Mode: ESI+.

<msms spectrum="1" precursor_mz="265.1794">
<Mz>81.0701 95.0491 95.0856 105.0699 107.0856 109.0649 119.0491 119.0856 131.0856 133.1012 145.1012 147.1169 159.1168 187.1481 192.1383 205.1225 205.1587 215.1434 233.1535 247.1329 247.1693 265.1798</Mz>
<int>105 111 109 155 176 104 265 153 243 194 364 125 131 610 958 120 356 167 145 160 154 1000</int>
<label>"C6H9+" "C6H7O+" "C7H11+" "C8H9+" "C8H11+" "C7H9O+" "C8H7O+" "C9H11+" "C10H11+" "C10H13+" "C11H13+" "C11H15+" "C12H15+" "C14H19+ (C2H6O3 lost)" "" "C13H17O2+ (C3H8O lost)" "C14H21O+ (C2H4O2 lost)" "C15H19O+ (CH6O2 lost)" "C15H21O2+ (CH4O lost)" "" "C16H23O2+ (H2O lost)" "C16H25O3+ (precursor)"</label>
</msms>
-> Composition C16H25O3+; not identified further. Elutes at 479 s.

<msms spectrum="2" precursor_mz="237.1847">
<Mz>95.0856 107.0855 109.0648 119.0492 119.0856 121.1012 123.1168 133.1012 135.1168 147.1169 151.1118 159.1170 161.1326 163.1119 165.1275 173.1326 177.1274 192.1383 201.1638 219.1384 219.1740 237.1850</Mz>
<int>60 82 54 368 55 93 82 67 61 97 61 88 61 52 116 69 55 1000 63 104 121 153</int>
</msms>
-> C15H25O2+; most likely C15H24O2 as [M+H]+. No structure assigned. Much of the strong signal is not assigned to this ion. Elutes at 479 s.

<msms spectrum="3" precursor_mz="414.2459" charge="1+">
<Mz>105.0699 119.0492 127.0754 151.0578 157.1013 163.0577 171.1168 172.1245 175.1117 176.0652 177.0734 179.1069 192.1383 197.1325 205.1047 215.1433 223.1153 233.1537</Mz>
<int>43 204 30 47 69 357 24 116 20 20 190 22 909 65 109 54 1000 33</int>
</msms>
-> Tentative formulas, best first: C25H36NO2S+ 0.90. The first would be C25H35NO2S as [M+H]+. If C25H36NO2S+: peaks explained: 223.1153 C13H19OS+, 215.1433 C15H19O+, 205.1047 C13H17S+, 197.1325 C15H17+, 192.1383 C12H18NO+, 177.0734 C11H13S+, 163.0577 C10H11S+, 157.1013 C12H13+, 151.0578 C9H11S+, 119.0492 C8H7O+, 105.0699 C8H9+. Elutes at 481 s.

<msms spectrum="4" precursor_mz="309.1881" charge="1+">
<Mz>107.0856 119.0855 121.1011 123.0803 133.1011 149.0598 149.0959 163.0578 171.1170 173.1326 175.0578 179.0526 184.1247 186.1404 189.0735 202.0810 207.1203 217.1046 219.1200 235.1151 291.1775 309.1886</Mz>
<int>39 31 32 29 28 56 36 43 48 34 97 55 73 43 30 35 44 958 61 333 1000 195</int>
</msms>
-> Tentative formulas, best first: C18H29O2S+ 0.10. Neutral losses: H2O to 291.1775. Elutes at 481 s.

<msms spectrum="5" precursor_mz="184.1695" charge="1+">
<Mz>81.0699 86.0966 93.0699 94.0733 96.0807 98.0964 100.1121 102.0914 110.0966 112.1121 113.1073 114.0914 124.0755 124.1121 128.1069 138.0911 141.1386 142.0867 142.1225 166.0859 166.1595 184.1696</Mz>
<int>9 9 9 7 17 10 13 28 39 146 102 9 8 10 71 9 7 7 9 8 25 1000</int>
<label>"C6H9+" "C5H12N+ (C6H10O lost)" "C7H9+ (C4H13NO lost)" "" "C6H10N+ (C5H12O lost)" "C6H12N+ (C5H10O lost)" "C6H14N+ (C5H8O lost)" "C5H12NO+ (C6H10 lost)" "C7H12N+ (C4H10O lost)" "C7H14N+ (C4H8O lost)" "" "C6H12NO+ (C5H10 lost)" "" "C8H14N+ (C3H8O lost)" "C7H14NO+ (C4H8 lost)" "" "" "" "C8H16NO+ (C3H6 lost)" "" "C11H20N+ (H2O lost)" "C11H22NO+ (precursor)"</label>
</msms>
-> C11H22NO+; most likely C11H21NO as [M+H]+. No structure assigned. Elutes at 482 s.

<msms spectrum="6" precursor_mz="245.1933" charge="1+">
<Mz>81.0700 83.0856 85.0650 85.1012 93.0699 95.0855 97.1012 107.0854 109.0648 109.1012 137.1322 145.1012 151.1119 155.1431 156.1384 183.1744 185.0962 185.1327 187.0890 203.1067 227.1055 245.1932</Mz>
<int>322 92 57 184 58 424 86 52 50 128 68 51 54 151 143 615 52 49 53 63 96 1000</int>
<label>"C6H9+" "C6H11+" "C5H9O+" "C6H13+" "C7H9+" "C7H11+" "C7H13+" "C8H11+" "" "C8H13+" "C10H17+" "" "" "C10H19O+ (C4H10S lost)" "" "C12H23O+ (C2H6S lost)" "" "" "" "" "" "C14H29OS+ (precursor)"</label>
</msms>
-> Best ion formula, uncertain: C14H29OS+. Elutes at 483 s.
Ranked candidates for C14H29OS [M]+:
- CCCCCCCCCC(=O)CC[S+](C)C (in silico), p=16%
- none of these, p=84%

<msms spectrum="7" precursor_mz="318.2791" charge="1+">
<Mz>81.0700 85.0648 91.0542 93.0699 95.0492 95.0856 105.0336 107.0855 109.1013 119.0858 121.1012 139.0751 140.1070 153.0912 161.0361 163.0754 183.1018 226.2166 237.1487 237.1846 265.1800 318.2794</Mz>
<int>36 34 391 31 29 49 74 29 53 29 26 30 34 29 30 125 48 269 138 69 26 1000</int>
<label>"C6H9+" "C5H9O+" "C7H7+" "C7H9+" "C6H7O+" "C7H11+" "C7H5O+" "C8H11+" "C8H13+" "C9H11+" "" "" "C8H14NO+" "" "" "" "" "C14H28NO+ (C7H8 lost)" "" "" "" "C21H36NO+ (precursor)"</label>
</msms>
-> C21H36NO+; most likely C21H36NO as [M]+. No structure assigned. Class: Benzene and substituted derivatives. A better scan would help confirm this. Elutes at 484 s.
Ranked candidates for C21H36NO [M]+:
- CCCCCCC(=O)CCCCC[N+](C)(C)Cc1ccccc1 (in silico), p=16%
- none of these, p=84%

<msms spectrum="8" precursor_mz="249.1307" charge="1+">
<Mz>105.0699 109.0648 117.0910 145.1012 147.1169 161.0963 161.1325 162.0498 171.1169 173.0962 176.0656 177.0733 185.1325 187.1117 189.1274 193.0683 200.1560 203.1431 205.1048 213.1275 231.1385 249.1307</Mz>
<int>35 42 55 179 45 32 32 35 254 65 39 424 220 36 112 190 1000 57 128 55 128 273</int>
<label>"" "C7H9O+" "" "C11H13+" "C11H15+" "" "" "" "C13H15+ (C2H6OS lost)" "C12H13O+ (C3H8S lost)" "" "C11H13S+ (C4H8O lost)" "C14H17+ (CH4OS lost)" "" "C13H17O+ (C2H4S lost)" "C11H13OS+ (C4H8 lost)" "C15H20+•" "C14H19O+ (CH2S lost)" "C13H17S+ (C2H4O lost)" "C15H17O+ (H4S lost)" "" "C15H21OS+ (precursor)"</label>
</msms>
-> Best ion formula, uncertain: C15H21OS+. Elutes at 485 s.

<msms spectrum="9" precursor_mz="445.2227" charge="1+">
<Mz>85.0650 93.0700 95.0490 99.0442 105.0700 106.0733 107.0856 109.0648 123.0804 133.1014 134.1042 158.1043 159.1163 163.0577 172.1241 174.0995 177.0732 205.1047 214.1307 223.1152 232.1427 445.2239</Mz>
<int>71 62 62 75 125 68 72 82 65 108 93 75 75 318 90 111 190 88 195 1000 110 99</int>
<label>"C5H9O+" "C7H9+" "C6H7O+" "C5H7O2+" "C8H9+" "" "C8H11+" "C7H9O+" "C8H11O+" "C10H13+" "" "" "C12H15+" "C10H11S+" "" "" "C11H13S+" "C13H17S+" "" "C13H19OS+" "" "C20H38NaO7S+ (precursor)"</label>
</msms>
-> Best ion formula, uncertain: C20H38NaO7S+. Another ion of the same compound would help confirm this. Elutes at 486 s.

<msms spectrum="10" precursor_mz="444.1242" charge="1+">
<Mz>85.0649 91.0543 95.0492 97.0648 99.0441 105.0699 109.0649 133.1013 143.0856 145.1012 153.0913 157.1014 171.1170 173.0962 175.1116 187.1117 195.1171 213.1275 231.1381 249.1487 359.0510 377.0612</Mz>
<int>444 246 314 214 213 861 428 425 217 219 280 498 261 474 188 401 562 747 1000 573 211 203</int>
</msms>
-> Tentative formulas, best first: C26H19FNO5+ 0.19; C17H22N3O11+ 0.18. Small ions: 171.1170 C13H15+, 157.1014 C12H13+, 153.0913 C9H13O2+, 145.1012 C11H13+, 143.0856 C11H11+, 133.1013 C10H13+, 109.0649 C7H9O+, 105.0699 C8H9+, 99.0441 C5H7O2+, 97.0648 C6H9O+, 95.0492 C6H7O+, 91.0543 C7H7+, 85.0649 C5H9O+. Commonly read as 91.0543 (benzyl or tropylium), though other structures fit. Elutes at 487 s.

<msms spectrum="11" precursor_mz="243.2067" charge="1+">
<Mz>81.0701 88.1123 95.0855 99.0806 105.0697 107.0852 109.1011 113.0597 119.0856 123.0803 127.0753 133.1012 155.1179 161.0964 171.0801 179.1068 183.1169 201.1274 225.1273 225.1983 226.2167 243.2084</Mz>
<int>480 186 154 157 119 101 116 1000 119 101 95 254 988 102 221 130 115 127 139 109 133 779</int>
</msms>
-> Tentative formulas, best first: C13H27N2O2+ 0.89. The first would be C13H26N2O2 as [M+H]+. If C13H27N2O2+: main product ions: 155.1179 C8H15N2O+, 133.1012 C10H13+, 127.0753 C7H11O2+, 123.0803 C8H11O+, 119.0856 C9H11+, 113.0597 C6H9O2+, 109.1011 C8H13+, 107.0852 C8H11+, 105.0697 C8H9+, 99.0806 C6H11O+, 95.0855 C7H11+, 88.1123 C5H14N+, 81.0701 C6H9+. Elutes at 488 s.

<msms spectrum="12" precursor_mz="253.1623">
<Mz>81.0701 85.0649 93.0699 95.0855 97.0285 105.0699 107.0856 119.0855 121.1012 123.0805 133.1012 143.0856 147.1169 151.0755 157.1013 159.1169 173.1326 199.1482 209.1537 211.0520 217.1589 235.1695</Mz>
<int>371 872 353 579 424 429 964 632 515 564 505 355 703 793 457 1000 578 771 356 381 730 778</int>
<label>"C6H9+" "C5H9O+" "C7H9+" "C7H11+" "" "C8H9+" "C8H11+" "C9H11+" "" "C8H11O+" "C10H13+" "" "C11H15+" "" "C12H13+ (C3H12OS lost)" "C12H15+ (C3H10OS lost)" "C13H17+ (C2H8OS lost)" "C15H19+ (H6OS lost)" "" "" "C15H21O+ (H4S lost)" ""</label>
</msms>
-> Best ion formula, uncertain: C15H25OS+. Another ion of the same compound would help confirm this. Elutes at 490 s.

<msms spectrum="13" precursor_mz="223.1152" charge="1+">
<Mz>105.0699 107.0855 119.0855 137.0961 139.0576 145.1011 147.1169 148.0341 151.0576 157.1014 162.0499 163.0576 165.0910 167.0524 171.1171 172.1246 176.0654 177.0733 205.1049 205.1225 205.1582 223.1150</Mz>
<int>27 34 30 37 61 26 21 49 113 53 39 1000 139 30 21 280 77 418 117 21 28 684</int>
<label>"" "" "" "" "C8H11S+ (C5H8O lost)" "" "" "" "C9H11S+ (C4H8O lost)" "C12H13+ (CH6OS lost)" "" "C10H11S+ (C3H8O lost)" "" "" "" "C13H16+•" "" "C11H13S+ (C2H6O lost)" "C13H17S+ (H2O lost)" "" "" "C13H19OS+ (precursor)"</label>
</msms>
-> C13H19OS+; most likely C13H18OS as [M+H]+. No structure assigned. Class: Thiophenols. Elutes at 491 s.

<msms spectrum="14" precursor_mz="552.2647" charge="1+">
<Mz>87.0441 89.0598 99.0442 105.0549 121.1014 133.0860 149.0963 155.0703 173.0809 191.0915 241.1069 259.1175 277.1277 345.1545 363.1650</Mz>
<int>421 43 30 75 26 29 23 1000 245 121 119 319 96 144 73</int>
<label>"C4H7O2+" "C4H9O2+" "" "C4H9O3+" "" "" "" "C8H11O3+" "C8H13O4+" "C8H15O5+" "C12H17O5+" "C12H19O6+" "C12H21O7+" "C16H25O8+" "C16H27O9+"</label>
</msms>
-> Likely CC(O)CC(=O)OC(C)CC(=O)OC(C)CC(=O)OC(C)CC(=O)OC(C)CC(=O)OC(C)CC(=O)O (C24H38O13, [M+NH4]+). Class: Carboxylic acids and derivatives. Elutes at 492 s.
Ranked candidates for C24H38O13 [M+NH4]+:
- CC(O)CC(=O)OC(C)CC(=O)OC(C)CC(=O)OC(C)CC(=O)OC(C)CC(=O)OC(C)CC(=O)O, p=75%
- none of these, p=25%

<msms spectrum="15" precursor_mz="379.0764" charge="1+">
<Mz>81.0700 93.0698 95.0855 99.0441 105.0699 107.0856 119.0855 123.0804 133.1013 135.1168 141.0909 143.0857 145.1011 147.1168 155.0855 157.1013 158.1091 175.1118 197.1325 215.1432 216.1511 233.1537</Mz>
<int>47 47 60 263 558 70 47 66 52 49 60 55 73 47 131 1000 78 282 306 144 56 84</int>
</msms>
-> Small ions: 157.1013 C12H13+, 155.0855 C12H11+, 145.1011 C11H13+, 143.0857 C11H11+, 141.0909 C8H13O2+, 133.1013 C10H13+, 123.0804 C8H11O+, 107.0856 C8H11+, 105.0699 C8H9+, 99.0441 C5H7O2+, 95.0855 C7H11+. Elutes at 493 s.

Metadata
Source given for the study: environmental samples
Instrument: Q Exactive
Study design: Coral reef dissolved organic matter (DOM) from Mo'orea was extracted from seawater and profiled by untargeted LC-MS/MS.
Method: Q Exactive LC-MS/MS, PPL extract
Setting: coral reef, Mo'orea
Material: seawater DOM (PPL extract)
Project: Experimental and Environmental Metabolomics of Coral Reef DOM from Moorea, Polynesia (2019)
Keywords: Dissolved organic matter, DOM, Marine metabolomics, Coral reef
